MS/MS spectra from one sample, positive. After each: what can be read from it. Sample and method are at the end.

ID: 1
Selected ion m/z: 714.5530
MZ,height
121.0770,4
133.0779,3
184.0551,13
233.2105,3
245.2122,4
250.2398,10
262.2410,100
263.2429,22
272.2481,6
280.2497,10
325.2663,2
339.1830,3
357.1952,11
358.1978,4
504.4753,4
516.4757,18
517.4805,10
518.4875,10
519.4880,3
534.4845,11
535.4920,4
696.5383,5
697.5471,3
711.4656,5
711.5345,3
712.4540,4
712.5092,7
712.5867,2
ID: Ion formula probably C40H76NO9+. A better scan would help confirm this. Some main peaks are unassigned, so the spectrum may be mixed. tR 9.0 min.

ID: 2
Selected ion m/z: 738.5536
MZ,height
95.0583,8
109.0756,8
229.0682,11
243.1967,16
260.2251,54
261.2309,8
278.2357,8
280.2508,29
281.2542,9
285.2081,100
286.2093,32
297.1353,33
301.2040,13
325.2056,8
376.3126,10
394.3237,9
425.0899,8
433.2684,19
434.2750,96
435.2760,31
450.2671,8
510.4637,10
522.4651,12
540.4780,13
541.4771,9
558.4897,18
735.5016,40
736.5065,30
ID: Losses from the precursor: C6H12O6 to 558.4897. Small ions: 109.0756 C6H9N2+. tR 9.2 min.

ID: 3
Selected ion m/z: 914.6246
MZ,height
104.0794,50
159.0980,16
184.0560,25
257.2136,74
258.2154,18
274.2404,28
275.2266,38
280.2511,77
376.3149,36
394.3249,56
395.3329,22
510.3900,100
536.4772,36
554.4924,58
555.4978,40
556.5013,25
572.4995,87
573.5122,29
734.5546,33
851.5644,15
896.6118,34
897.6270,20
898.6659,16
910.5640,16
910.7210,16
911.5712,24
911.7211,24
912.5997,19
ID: Losses from the precursor: H2O to 896.6118. tR 8.8 min.

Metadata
Organism: Lobophytum sp.
Acquired on: maXis
Material: soft coral extract
Dataset: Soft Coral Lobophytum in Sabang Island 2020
